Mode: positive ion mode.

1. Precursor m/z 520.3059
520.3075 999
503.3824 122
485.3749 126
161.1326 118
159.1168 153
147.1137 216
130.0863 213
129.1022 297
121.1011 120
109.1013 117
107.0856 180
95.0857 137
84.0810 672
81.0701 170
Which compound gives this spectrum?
By mass alone: 107.0856 C8H11+, 84.0810 C5H10N+, 81.0701 C6H9+. Possible markers: 84.0810 (lysine or pipecolate immonium). Elutes at 203 s.

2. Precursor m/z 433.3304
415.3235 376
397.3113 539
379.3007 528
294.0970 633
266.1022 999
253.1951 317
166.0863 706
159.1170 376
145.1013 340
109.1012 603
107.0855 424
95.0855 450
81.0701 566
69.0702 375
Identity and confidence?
Losses from the precursor: 2 H2O to 397.3113, 3 H2O to 379.3007. Composition C27H45O4+; not identified further. Elutes at 205 s.
Possible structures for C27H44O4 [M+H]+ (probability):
Calcitetrol, C=C1C(=CC=C2CCCC3(C)C2CCC3C(C)CCC(O)C(C)(C)O)CC(O)CC1O: 0.11
CC1=C(CCC(C)CO)OC2CC3C4CCC5CC(O)C(O)CC5(C)C4CCC3(C)C12: 0.05
other: 0.84

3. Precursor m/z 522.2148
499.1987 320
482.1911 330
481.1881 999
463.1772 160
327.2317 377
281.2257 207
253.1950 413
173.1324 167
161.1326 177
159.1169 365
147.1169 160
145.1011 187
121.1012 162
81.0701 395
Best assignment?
By mass alone: 159.1169 C12H15+, 145.1011 C11H13+, 81.0701 C6H9+. Ranked ion formulas (unconfirmed): C26H36NO8S+, score 0.15. Elutes at 206 s.

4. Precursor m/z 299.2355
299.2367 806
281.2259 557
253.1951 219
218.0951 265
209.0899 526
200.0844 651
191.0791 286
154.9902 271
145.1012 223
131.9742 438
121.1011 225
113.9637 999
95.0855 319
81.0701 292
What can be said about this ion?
Losses from the precursor: H2O to 281.2259, C2H6O to 253.1951. Composition C21H31O+; not identified further. This scan alone may not settle the call. Elutes at 206 s.
Possible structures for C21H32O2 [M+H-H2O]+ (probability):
5beta-pregnan-3,20-dione, CC(=O)C1CCC2C3CCC4CC(=O)CCC4(C)C3CCC12C: 0.24
C=C1CCC2C3CCC4CC(C)(O)CCC4(C=O)C3CCC12C: 0.03
other: 0.73

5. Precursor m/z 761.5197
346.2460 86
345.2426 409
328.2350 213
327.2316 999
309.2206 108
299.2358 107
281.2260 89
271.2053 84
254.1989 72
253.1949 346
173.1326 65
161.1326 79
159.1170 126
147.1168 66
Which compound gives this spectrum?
Tentative composition C44H73O10+. Elutes at 206 s.
Possible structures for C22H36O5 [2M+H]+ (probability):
Bisnorcholic acid, CC(C(=O)O)C1CCC2C3C(O)CC4CC(O)CCC4(C)C3CC(O)C12C: 0.30
Dinoravicholic acid, CC(C(=O)O)C1C(O)CC2C3C(O)CC4CC(O)CCC4(C)C3CCC21C: 0.13
Dinorhyocholic acid, CC(C(=O)O)C1CCC2C3C(O)C(O)C4CC(O)CCC4(C)C3CCC12C: 0.04
other: 0.53

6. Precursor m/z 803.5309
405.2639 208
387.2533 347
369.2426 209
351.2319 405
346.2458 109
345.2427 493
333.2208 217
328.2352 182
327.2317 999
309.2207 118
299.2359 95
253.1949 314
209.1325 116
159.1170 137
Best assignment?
By mass alone: 159.1170 C12H15+. Elutes at 206 s.

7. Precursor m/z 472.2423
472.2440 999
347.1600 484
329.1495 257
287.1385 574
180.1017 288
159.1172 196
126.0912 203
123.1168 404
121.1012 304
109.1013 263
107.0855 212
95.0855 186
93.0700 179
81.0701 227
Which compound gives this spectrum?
Likely formula C25H33N3O6 ([M+H]+, ion C25H34N3O6+). This scan alone may not settle the call. Elutes at 208 s.

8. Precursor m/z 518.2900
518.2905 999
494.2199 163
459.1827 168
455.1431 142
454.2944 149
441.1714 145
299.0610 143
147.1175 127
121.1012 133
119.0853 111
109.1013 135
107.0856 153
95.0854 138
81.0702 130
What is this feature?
Composition C27H45NNaO5S+; not identified further. Likely class: Steroids and steroid derivatives. This ion alone may not settle the call. Elutes at 208 s.

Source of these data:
Species: Rattus norvegicus
MS platform: Q Exactive
Sample metadata: material: feces
Data set: ONR RatStudy
Tags: Sleep Deprivation
Accession: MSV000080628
